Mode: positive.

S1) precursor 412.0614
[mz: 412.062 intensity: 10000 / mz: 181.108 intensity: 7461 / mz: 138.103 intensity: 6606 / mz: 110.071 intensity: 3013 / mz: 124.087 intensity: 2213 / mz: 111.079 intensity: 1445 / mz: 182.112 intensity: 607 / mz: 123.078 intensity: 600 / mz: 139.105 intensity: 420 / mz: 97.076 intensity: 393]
By mass alone: 138.103 C7H12N3+, 124.087 C6H10N3+, 110.071 C5H8N3+, 97.076 C5H9N2+. Often a marker: 110.071 (histidine immonium); isomers are possible. Formula: undetermined. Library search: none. Eluted at 5.7 min.

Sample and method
Organism or sample type: Aplysina (sponge)
Preparation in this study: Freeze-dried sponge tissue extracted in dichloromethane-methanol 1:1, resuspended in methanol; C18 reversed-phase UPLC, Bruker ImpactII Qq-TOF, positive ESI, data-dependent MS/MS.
Sample metadata: extract: dichloromethane-methanol (1:1); setting: Florida Keys; material: frozen sponge tissue; method: C18 reversed phase, positive ESI, Bruker ImpactII Qq-TOF
Project: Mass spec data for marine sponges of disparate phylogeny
